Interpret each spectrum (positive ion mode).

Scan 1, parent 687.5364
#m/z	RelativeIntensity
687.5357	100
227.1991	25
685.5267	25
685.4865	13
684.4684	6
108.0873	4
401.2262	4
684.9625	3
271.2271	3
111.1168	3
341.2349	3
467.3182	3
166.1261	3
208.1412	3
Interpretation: Fragments with one fitting formula: 111.1168 C8H15+. No confident formula. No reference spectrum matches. RT = 8.8 min

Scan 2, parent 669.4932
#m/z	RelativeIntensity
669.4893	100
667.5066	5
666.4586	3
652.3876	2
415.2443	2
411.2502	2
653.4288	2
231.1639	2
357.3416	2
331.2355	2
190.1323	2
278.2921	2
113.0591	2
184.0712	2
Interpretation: Fragments with one fitting formula: 113.0591 C6H9O2+. No confident formula. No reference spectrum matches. RT = 8.9 min

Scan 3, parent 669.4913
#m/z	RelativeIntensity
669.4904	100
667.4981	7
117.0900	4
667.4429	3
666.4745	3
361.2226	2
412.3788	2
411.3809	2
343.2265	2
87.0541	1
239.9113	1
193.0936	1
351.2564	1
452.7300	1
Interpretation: No confident formula. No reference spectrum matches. RT = 8.9 min

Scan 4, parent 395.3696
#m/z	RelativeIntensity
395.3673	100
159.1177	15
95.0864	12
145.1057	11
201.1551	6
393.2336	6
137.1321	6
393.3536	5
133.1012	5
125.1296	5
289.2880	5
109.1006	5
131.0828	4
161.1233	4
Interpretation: Fragments with one fitting formula: 137.1321 C10H17+, 133.1012 C10H13+, 109.1006 C8H13+. No confident formula. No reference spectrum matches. RT = 8.9 min

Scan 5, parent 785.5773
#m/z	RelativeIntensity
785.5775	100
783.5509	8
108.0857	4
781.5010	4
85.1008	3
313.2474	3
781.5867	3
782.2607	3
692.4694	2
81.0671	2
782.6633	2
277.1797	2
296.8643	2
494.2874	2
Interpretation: Fragments with one fitting formula: 85.1008 C6H13+. No confident formula. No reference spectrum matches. RT = 9.2 min

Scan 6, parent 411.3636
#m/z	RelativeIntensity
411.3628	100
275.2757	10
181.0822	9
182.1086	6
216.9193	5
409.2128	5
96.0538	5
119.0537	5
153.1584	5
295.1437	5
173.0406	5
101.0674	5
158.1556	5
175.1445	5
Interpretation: Best ion formula, uncertain: C29H47O+. A better scan would help confirm this. RT = 9.5 min

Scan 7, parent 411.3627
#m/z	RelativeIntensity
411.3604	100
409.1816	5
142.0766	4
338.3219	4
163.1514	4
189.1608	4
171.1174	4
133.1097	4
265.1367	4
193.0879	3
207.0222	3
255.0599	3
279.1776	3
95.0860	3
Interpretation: Best ion formula, uncertain: C29H47O+. A better scan would help confirm this. RT = 9.5 min

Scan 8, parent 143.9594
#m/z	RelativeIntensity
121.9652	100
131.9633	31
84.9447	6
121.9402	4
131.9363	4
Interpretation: Likely inorganic or metal-containing ion. A better scan would help confirm this. RT = 9.8 min

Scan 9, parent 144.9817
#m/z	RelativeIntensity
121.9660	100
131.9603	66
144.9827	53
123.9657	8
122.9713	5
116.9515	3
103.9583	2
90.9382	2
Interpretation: Likely inorganic or metal-containing ion. RT = 9.9 min

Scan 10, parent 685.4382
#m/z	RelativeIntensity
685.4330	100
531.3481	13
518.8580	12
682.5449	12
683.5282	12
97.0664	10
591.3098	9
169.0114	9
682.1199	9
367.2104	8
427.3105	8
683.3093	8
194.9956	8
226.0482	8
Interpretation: Best ion formula, uncertain: C42H63NaO4P+. This ion alone may not settle the call. RT = 10.0 min

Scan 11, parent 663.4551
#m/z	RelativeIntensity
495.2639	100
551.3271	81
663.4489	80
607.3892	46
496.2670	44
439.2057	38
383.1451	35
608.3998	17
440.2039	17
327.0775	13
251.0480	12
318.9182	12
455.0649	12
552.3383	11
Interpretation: Likely Tris(2,4-di-tert-butylphenyl)phosphate, CC(C)(C)c1ccc(OP(=O)(Oc2ccc(C(C)(C)C)cc2C(C)(C)C)Oc2ccc(C(C)(C)C)cc2C(C)(C)C)c(C(C)(C)C)c1 (C42H63O4P, [M+H]+). Class: Organic phosphoric acids and derivatives. RT = 10.0 min.
Fragment ions: 663.4489 = precursor | 607.3892 = C38H56O4P+ | 551.3271 = C34H48O4P+ | 495.2639 = C30H40O4P+ | 327.0775 = C18H16O4P+
Candidates for C42H63O4P [M+H]+, with the chance of each: Tris(2,4-di-tert-butylphenyl)phosphate, CC(C)(C)c1ccc(OP(=O)(Oc2ccc(C(C)(C)C)cc2C(C)(C)C)Oc2ccc(C(C)(C)C)cc2C(C)(C)C)c(C(C)(C)C)c1: 78% | other: 22%

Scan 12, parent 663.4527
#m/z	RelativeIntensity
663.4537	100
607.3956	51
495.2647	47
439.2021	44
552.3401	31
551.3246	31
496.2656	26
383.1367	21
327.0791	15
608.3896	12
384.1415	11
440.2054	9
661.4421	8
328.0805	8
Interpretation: Ion formula C42H64O4P+; adduct and structure open. A better scan would help confirm this. RT = 10.0 min

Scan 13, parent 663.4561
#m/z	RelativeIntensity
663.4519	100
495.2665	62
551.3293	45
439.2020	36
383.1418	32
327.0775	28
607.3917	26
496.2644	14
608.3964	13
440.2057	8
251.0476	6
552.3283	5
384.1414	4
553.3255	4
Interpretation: Ion formula C42H64O4P+; adduct and structure open. RT = 10.1 min

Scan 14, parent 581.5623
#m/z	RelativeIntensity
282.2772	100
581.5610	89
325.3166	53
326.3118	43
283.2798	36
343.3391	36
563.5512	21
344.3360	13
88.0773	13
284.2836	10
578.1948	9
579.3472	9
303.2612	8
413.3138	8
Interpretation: Best ion formula, uncertain: C36H73N2O3+. RT = 10.1 min

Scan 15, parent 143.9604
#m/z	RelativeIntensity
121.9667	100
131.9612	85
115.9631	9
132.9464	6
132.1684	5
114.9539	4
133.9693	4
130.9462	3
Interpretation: Likely inorganic or metal-containing ion. RT = 10.1 min

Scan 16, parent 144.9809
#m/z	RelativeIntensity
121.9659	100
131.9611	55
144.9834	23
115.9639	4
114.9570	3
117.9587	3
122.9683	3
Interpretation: Likely inorganic or metal-containing ion. RT = 10.2 min

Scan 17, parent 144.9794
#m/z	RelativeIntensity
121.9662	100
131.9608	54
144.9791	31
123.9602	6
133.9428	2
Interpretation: Likely inorganic or metal-containing ion. A better scan would help confirm this. RT = 10.2 min

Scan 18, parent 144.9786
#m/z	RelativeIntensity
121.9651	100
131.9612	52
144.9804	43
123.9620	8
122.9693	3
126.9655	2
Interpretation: Likely inorganic or metal-containing ion. RT = 10.3 min

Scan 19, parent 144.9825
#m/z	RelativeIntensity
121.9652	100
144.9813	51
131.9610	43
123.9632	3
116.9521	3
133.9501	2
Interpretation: Likely inorganic or metal-containing ion. RT = 10.3 min

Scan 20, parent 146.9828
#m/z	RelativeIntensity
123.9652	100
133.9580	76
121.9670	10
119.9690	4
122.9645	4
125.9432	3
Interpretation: Likely inorganic or metal-containing ion. RT = 10.3 min

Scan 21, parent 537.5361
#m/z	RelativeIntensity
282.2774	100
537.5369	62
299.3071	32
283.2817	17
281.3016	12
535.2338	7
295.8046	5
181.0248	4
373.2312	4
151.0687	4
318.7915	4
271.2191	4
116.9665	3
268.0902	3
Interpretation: Best ion formula, uncertain: C34H69N2O2+. A better scan would help confirm this. RT = 10.3 min.
Fragment ions: 537.5369 = precursor | 282.2774 = C18H36NO+
Candidates for C34H68N2O2 [M+H]+, with the chance of each: N-[2-(hexadecanoylamino)ethyl]hexadecanamide, CCCCCCCCCCCCCCCC(=O)NCCNC(=O)CCCCCCCCCCCCCCC: 31% | 2-hexyl-N-[2-(2-hexyldecanoylamino)ethyl]decanamide, CCCCCCCCC(CCCCCC)C(=O)NCCNC(=O)C(CCCCCC)CCCCCCCC: 6% | other: 63%

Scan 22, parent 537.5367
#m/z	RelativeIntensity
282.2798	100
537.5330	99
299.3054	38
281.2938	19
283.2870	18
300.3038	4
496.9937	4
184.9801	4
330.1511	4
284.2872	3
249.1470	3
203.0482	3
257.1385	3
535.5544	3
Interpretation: Ion formula C34H69N2O2+; adduct and structure open. A better scan would help confirm this. RT = 10.4 min

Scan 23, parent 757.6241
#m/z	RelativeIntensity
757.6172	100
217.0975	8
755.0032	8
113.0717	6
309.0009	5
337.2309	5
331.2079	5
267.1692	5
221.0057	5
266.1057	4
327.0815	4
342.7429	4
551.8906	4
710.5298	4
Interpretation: Best ion formula, uncertain: C43H86N2O6P+. A better scan would help confirm this. RT = 10.4 min

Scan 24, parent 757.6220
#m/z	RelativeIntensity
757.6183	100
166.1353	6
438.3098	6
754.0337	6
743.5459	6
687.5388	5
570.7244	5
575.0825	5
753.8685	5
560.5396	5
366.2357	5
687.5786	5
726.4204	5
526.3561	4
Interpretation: Likely the lipid SM 38:2;O2 (C43H85N2O6P, [M+H]+). RT = 10.4 min

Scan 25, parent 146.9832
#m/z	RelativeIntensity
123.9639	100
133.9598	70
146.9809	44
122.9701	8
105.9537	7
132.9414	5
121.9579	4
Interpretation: Likely inorganic or metal-containing ion. RT = 10.4 min
